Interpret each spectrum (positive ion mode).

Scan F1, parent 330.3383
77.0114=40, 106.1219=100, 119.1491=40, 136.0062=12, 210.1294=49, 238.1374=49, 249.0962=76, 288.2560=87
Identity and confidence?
Tentative composition C20H44NO2+. Much of the strong signal is not assigned to this ion. It comes off at 27.1 min.

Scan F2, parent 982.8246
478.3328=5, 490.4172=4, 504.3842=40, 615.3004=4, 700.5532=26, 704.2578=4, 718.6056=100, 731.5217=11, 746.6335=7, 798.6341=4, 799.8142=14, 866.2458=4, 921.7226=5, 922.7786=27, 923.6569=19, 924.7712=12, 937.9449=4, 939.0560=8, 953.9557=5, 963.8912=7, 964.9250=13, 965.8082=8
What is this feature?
Tentatively the lipid PC 50:2 (C58H112NO8P, [M+H]+). This ion alone may not settle the call. (p = 0.89). It comes off at 27.1 min.
Peak formulas, by exact mass: 922.7786 C56H107O7P+•; 718.6056 C45H83O4P+•; 504.3842 C27H55NO5P+; 478.3328 C24H49NO6P+

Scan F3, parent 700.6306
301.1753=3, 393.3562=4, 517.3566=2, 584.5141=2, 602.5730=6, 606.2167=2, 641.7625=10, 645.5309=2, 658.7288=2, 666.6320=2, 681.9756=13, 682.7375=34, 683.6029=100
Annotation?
Tentative composition C42H86NO4S+. (p = 0.59). It comes off at 27.2 min.
Peak formulas, by exact mass: 683.6029 C42H83O4S+; 602.5730 C40H76NS+

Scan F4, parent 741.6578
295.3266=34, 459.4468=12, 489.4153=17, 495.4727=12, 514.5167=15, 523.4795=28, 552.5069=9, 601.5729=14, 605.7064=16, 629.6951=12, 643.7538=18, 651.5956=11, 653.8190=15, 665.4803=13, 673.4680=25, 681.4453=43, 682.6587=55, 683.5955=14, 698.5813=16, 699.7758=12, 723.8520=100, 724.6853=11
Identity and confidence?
Tentative composition C44H89N2O4S+. This ion alone may not settle the call. It comes off at 27.2 min.

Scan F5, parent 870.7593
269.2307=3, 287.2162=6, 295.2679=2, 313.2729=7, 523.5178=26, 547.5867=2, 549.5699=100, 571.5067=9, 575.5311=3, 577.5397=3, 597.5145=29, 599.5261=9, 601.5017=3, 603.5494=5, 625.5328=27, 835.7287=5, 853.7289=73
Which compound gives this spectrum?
Ion formula C55H100NO6+; adduct and structure open. It comes off at 27.2 min.

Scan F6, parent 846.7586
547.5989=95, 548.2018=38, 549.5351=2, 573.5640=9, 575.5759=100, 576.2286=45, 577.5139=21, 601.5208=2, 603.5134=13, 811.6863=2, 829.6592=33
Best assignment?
Ion formula C53H100NO6+; adduct and structure open. This scan alone may not settle the call. It comes off at 27.3 min.

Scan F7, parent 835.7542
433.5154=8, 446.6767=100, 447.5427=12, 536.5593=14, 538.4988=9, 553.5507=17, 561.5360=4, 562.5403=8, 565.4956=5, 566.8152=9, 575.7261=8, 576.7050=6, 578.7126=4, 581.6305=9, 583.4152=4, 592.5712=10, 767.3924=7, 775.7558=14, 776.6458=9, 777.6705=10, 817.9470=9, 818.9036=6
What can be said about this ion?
Tentative composition C51H99N2O6+. This ion alone may not settle the call. Much of the strong signal is not assigned to this ion. It comes off at 27.3 min.

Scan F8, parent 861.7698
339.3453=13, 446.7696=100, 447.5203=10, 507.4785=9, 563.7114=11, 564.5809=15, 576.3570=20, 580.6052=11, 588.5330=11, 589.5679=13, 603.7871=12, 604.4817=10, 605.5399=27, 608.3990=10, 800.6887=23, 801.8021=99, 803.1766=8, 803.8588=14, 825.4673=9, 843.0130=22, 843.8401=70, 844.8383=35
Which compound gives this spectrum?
Tentative composition C53H101N2O6+. This ion alone may not settle the call. Much of the strong signal is not assigned to this ion. It comes off at 27.3 min.

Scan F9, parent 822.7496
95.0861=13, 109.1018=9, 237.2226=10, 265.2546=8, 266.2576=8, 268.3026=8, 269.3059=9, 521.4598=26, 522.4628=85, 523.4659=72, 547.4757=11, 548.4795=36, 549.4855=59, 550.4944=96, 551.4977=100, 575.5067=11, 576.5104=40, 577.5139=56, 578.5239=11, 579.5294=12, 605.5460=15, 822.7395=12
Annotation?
Tentative composition C51H98NO6+. The selected precursor is its M+2 isotope peak. It comes off at 27.3 min.

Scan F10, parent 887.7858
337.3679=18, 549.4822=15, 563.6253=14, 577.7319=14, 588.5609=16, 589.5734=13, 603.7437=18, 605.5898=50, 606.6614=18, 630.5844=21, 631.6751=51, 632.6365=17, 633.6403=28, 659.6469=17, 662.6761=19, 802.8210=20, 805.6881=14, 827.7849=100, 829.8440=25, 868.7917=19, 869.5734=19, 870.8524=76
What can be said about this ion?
Ion formula C55H103N2O6+; adduct and structure open. This ion alone may not settle the call. It comes off at 27.4 min.

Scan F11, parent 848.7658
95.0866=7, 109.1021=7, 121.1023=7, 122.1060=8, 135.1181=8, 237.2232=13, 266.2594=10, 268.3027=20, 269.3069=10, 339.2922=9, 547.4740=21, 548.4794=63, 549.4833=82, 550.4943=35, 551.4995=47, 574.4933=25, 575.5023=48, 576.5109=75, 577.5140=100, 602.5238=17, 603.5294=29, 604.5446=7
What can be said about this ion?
Tentative composition C53H100NO6+. The selected precursor is its M+2 isotope peak. It comes off at 27.4 min.

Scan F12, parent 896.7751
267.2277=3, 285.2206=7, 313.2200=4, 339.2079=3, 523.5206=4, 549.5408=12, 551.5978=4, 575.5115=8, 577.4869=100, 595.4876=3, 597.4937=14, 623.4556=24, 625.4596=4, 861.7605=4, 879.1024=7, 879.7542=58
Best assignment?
Tentative composition C57H102NO6+. It comes off at 27.4 min.

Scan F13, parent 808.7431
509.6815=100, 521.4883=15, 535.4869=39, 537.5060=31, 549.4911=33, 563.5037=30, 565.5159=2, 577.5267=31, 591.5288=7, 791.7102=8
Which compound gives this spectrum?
Ion formula C50H98NO6+; adduct and structure open. It comes off at 27.5 min.

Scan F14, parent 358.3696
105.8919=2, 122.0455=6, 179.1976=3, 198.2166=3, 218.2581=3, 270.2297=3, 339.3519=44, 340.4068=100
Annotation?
Ion formula C22H48NO2+; adduct and structure open. This scan alone may not settle the call. It comes off at 27.5 min.

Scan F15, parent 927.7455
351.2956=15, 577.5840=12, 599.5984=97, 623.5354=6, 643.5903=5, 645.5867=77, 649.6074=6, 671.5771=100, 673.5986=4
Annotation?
Tentative composition C59H100NaO6+. It comes off at 27.5 min.
Peak formulas, by exact mass: 671.5771 C45H76NaO2+; 645.5867 C42H77O4+; 643.5903 C39H79O6+

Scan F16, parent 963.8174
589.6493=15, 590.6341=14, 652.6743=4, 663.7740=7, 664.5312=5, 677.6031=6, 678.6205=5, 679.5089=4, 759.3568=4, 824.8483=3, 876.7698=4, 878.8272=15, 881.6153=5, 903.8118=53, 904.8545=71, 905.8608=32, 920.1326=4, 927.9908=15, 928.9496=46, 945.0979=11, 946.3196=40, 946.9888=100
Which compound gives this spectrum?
Tentative composition C61H107N2O6+. This ion alone may not settle the call. Much of the strong signal is not assigned to this ion. It comes off at 27.6 min.

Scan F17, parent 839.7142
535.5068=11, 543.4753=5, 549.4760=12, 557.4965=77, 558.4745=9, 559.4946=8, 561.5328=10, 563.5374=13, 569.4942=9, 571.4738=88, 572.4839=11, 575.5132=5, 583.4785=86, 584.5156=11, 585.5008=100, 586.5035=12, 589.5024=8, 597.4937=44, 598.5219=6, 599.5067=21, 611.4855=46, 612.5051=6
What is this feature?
Tentative composition C52H96NaO6+. This ion alone may not settle the call. It comes off at 27.6 min.

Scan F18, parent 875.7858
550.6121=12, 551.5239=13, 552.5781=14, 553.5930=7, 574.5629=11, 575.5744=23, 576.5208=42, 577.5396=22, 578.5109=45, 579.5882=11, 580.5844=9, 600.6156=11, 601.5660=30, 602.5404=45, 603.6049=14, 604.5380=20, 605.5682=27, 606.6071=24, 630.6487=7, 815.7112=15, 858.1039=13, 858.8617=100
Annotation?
Tentative composition C54H103N2O6+. This scan alone may not settle the call. It comes off at 27.6 min.

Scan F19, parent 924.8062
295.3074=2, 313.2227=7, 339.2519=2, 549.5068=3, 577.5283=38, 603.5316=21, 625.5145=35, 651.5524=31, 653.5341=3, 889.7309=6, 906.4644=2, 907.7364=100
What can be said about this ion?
Ion formula C59H106NO6+; adduct and structure open. This scan alone may not settle the call. It comes off at 27.7 min.

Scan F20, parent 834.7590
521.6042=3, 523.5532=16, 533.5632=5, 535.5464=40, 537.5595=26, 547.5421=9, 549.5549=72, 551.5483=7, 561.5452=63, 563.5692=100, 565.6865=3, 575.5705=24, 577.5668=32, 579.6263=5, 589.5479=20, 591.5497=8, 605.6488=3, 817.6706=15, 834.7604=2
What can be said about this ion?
Ion formula C52H100NO6+; adduct and structure open. This scan alone may not settle the call. It comes off at 27.7 min.

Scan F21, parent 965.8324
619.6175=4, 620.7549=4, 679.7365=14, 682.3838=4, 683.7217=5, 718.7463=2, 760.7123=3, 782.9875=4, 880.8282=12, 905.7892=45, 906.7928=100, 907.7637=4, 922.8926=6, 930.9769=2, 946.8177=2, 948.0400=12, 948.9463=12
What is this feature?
Tentative composition C61H109N2O6+. This ion alone may not settle the call. It comes off at 27.7 min.

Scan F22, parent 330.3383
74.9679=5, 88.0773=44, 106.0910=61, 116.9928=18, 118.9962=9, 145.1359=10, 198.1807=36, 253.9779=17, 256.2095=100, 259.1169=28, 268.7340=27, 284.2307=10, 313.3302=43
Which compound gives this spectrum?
Ion formula C20H44NO2+; adduct and structure open. Much of the strong signal is not assigned to this ion. It comes off at 27.7 min.

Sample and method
Species: Homo sapiens
Instrument: LTQ Orbitrap Velos
Strain: HEK293T
Time: 48 h
Material: cells
Treatment: viral protein orf9c plasmid
Title: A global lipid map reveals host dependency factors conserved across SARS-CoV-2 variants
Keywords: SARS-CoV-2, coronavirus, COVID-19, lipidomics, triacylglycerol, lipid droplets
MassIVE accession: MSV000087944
